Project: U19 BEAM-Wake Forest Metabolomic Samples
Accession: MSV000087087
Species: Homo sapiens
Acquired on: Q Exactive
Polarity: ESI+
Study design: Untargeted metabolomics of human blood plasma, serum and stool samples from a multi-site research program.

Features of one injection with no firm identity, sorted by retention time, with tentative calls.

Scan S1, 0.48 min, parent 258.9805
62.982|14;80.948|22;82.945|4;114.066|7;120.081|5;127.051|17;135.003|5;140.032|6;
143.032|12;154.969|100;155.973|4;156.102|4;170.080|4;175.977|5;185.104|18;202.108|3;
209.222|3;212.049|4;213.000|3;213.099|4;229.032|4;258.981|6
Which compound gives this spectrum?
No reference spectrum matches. Formula: undetermined.

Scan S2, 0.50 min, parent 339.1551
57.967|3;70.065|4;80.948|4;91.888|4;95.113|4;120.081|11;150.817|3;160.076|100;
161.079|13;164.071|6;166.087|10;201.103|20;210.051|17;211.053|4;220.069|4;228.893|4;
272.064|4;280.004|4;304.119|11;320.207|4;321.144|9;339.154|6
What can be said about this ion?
Likely formula C16H22N2O6 ([M+H]+, ion C16H23N2O6+). Confidence 0.80.
Possible structures for C16H22N2O6 [M+H]+ (probability): OCC1OC(NCCc2c[nH]c3ccc(O)cc23)C(O)C(O)C1O (in silico), p=0.09; O=CC(NCCc1c[nH]c2ccc(O)cc12)C(O)C(O)C(O)CO (in silico), p=0.06; Oc1ccc2[nH]cc(CCNCC3(O)OCC(O)C(O)C3O)c2c1, p=0.06; OCC1OC(O)C(NCCc2c[nH]c3ccc(O)cc23)C(O)C1O (in silico), p=0.03; none of these, p=0.76
Fragment ions: 339.154: C16H23N2O6+ (precursor); 321.144: C16H21N2O5+ (loss of H2O); 304.119: C16H18NO5+ (loss of H2O + NH3); 201.103: C12H13N2O+ (loss of C4H10O5); 166.087: C9H12NO2+ (loss of C7H11NO4); 164.071: C9H10NO2+ (loss of C7H13NO4); 160.076: C10H10NO+ (loss of C6H13NO5); 120.081: C8H10N+; 70.065: C4H8N+

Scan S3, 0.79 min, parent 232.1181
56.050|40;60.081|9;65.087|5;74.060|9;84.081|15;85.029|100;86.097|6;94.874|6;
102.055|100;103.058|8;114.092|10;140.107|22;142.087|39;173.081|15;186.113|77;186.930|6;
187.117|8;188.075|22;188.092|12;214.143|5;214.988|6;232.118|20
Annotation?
Likely formula C10H17NO5 ([M+H]+, ion C10H18NO5+). Class: Carboxylic acids and derivatives. A better scan would help confirm this. Confidence 0.91.
Fragment ions: 232.118: C10H18NO5+ (precursor); 188.092: C8H14NO4+ (loss of C2H4O); 186.113: C9H16NO3+ (loss of CH2O2); 173.081: C8H13O4+ (loss of C2H5NO); 142.087: C7H12NO2+ (loss of C3H6O3); 140.107: C8H14NO+ (loss of C2H4O4); 114.092: C6H12NO+ (loss of C4H6O4); 102.055: C4H8NO2+ (loss of C6H10O3); 86.097: C5H12N+ (loss of C5H6O5); 85.029: C4H5O2+ (loss of C6H13NO3); 84.081: C5H10N+ (loss of C5H8O5); 74.060: C3H8NO+ (loss of C7H10O4); 60.081: C3H10N+ (loss of C7H8O5); 56.050: C3H6N+ (loss of C7H12O5)

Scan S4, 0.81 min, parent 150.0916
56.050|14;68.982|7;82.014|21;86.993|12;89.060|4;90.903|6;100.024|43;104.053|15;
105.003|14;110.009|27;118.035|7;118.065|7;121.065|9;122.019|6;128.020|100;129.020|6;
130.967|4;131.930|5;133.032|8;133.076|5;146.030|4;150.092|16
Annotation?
Ion formula probably C9H12NO+. Possibly formed in the source. Much of the strong signal is not assigned to this ion.

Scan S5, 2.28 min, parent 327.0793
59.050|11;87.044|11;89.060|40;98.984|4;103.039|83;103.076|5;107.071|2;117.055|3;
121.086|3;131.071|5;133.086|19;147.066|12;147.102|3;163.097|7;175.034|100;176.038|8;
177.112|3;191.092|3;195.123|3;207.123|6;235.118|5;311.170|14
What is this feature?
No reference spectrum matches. Formula: undetermined. Fragments with one fitting formula: 163.097 C7H15O4+, 147.066 C6H11O4+, 133.086 C6H13O3+, 131.071 C6H11O3+, 103.039 C4H7O3+, 89.060 C4H9O2+, 87.044 C4H7O2+, 59.050 C3H7O+. Possible markers: 133.086 (polyethylene glycol unit), 89.060 (polyethylene glycol unit).

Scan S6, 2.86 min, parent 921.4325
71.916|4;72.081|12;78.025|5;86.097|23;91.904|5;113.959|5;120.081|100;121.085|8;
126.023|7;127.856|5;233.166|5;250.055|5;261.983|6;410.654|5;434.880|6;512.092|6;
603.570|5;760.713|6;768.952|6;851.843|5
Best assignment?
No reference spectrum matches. Formula: undetermined. Fragments with one fitting formula: 120.081 C8H10N+, 86.097 C5H12N+, 72.081 C4H10N+. Possible markers: 120.081 (phenylalanine immonium), 86.097 (leucine or isoleucine immonium).

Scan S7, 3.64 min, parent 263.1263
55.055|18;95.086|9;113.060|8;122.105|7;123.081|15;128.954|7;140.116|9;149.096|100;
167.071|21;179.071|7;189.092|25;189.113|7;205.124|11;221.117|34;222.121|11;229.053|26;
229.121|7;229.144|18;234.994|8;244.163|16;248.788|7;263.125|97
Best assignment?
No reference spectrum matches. Formula: undetermined. Fragments with one fitting formula: 167.071 C9H11O3+, 149.096 C10H13O+, 123.081 C8H11O+, 113.060 C6H9O2+, 95.086 C7H11+.

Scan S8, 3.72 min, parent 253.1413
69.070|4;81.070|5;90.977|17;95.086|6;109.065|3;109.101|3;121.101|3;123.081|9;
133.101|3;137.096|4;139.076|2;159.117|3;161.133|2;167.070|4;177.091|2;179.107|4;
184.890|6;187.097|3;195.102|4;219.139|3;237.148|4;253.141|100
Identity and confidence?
Ion formula probably C12H22NaO4+. This ion alone may not settle the call. Confidence 0.84.
Fragment ions: 253.141: C12H22NaO4+ (precursor); 187.097: C9H15O4+ (loss of C3H7Na); 179.107: C11H15O2+ (loss of CH7NaO2); 161.133: C12H17+ (loss of H5NaO4); 159.117: C12H15+ (loss of H7NaO4); 139.076: C8H11O2+ (loss of C4H11NaO2); 137.096: C9H13O+ (loss of C3H9NaO3); 133.101: C10H13+ (loss of C2H9NaO4); 123.081: C8H11O+ (loss of C4H11NaO3); 121.101: C9H13+ (loss of C3H9NaO4); 109.101: C8H13+ (loss of C4H9NaO4); 109.065: C7H9O+ (loss of C5H13NaO3); 95.086: C7H11+ (loss of C5H11NaO4); 81.070: C6H9+ (loss of C6H13NaO4); 69.070: C5H9+ (loss of C7H13NaO4)

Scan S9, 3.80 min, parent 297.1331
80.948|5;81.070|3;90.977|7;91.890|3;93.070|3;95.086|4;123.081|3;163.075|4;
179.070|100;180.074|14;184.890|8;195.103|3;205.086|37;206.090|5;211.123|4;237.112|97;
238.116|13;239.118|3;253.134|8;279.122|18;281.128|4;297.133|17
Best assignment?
Likely formula C15H20O6 ([M+H]+, ion C15H21O6+). Confidence 0.80.
Fragment ions: 297.133: C15H21O6+ (precursor); 279.122: C15H19O5+ (loss of H2O); 237.112: C13H17O4+ (loss of C2H4O2); 205.086: C12H13O3+ (loss of C3H8O3); 179.070: C10H11O3+ (loss of C5H10O3)

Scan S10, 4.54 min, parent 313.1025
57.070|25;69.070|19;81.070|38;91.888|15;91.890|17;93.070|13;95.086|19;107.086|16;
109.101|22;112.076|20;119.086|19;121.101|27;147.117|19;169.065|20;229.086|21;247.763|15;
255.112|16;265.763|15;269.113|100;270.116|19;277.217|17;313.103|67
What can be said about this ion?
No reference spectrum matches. Candidate ion formulas, none certain: C13H17N2O7+ (score 0.08, explains 65%). Losses from the precursor: CO2 to 269.113. Fragments with one fitting formula: 147.117 C11H15+, 121.101 C9H13+, 119.086 C9H11+, 112.076 C6H10NO+, 109.101 C8H13+, 107.086 C8H11+, 95.086 C7H11+, 93.070 C7H9+, 81.070 C6H9+, 69.070 C5H9+, 57.070 C4H9+.

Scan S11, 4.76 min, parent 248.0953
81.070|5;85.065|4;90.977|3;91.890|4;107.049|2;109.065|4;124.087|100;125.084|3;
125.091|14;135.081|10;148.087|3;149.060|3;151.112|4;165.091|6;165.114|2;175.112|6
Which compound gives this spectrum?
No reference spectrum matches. Candidate ion formulas, none certain: C13H15ClN3+ (score 0.09, explains 42%). Fragments with one fitting formula: 81.070 C6H9+.

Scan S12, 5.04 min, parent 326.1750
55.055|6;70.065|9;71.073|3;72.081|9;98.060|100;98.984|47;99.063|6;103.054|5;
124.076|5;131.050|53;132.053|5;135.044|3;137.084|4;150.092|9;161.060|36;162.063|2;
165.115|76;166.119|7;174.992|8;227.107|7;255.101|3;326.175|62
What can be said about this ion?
Likely O=C(C=CC=CCCC=Cc1ccc2c(c1)OCO2)N1CCCC1 (C20H23NO3, [M+H]+). Confidence 0.71.
Possible structures for C20H23NO3 [M+H]+ (probability): O=C(C=CC=CCCC=Cc1ccc2c(c1)OCO2)N1CCCC1, p=0.71; none of these, p=0.29
Fragment ions: 326.175: C20H24NO3+ (precursor); 227.107: C15H15O2+ (piece *C=CC=CCCC=Cc1ccc2c(c1)OCO2); 165.115: C10H15NO+•; 161.060: C10H9O2+ (piece *CC=Cc1ccc2c(c1)OCO2); 150.092: C9H12NO+ (piece *C=CC=CC(=O)N1CCCC1); 131.050: C9H7O+ (loss of C11H17NO2); 124.076: C7H10NO+ (piece *C=CC(=O)N1CCCC1); 103.054: C8H7+; 98.060: C5H8NO+ (piece *C(=O)N1CCCC1); 72.081: C4H10N+ (piece *N1CCCC1); 70.065: C4H8N+ pyrrolinium (proline/pyrrolidine immonium); 55.055: C4H7+

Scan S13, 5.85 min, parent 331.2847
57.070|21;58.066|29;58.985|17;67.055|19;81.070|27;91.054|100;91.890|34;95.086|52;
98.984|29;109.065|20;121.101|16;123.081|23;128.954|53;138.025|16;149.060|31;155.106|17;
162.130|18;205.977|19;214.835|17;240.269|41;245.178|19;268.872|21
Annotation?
Likely formula C19H38O4 ([M+H]+, ion C19H39O4+).

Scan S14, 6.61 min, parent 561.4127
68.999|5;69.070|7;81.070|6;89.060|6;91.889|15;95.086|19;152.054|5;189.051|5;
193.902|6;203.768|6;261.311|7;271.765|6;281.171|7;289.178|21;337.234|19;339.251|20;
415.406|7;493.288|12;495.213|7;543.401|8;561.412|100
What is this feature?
Ion formula probably C32H58NaO6+. This ion alone may not settle the call.

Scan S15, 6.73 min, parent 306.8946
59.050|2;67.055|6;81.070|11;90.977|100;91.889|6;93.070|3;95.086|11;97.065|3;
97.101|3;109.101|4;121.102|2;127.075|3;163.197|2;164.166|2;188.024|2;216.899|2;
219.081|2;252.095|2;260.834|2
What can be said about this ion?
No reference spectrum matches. Formula: undetermined. Fragments with one fitting formula: 95.086 C7H11+, 81.070 C6H9+, 67.055 C5H7+.

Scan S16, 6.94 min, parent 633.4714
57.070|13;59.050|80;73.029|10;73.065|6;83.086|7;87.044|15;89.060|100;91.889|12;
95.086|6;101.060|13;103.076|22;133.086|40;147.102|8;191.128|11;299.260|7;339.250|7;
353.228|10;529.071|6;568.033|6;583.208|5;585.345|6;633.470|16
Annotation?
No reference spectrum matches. Formula: undetermined. Fragments with one fitting formula: 147.102 C7H15O3+, 133.086 C6H13O3+, 103.076 C5H11O2+, 101.060 C5H9O2+, 95.086 C7H11+, 89.060 C4H9O2+, 87.044 C4H7O2+, 83.086 C6H11+, 73.065 C4H9O+, 73.029 C3H5O2+, 59.050 C3H7O+, 57.070 C4H9+. Possible markers: 133.086 (polyethylene glycol unit), 89.060 (polyethylene glycol unit).

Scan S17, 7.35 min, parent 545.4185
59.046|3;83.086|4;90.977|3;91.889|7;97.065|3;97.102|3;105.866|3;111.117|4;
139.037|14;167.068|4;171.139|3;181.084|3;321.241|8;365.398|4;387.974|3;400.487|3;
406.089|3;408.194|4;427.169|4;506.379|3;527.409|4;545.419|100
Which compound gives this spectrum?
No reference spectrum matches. Formula: undetermined. Losses from the precursor: H2O to 527.409. Fragments with one fitting formula: 171.139 C10H19O2+, 111.117 C8H15+, 97.102 C7H13+, 97.065 C6H9O+, 83.086 C6H11+.

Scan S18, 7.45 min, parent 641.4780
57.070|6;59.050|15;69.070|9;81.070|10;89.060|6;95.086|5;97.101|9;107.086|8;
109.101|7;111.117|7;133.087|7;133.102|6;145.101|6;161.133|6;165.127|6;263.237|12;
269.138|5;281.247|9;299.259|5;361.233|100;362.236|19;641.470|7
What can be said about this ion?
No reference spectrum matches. Formula: undetermined. Fragments with one fitting formula: 165.127 C11H17O+, 161.133 C12H17+, 145.101 C11H13+, 133.102 C10H13+, 133.087 C6H13O3+, 111.117 C8H15+, 109.101 C8H13+, 107.086 C8H11+, 97.101 C7H13+, 95.086 C7H11+, 89.060 C4H9O2+, 81.070 C6H9+, 69.070 C5H9+, 59.050 C3H7O+, 57.070 C4H9+.
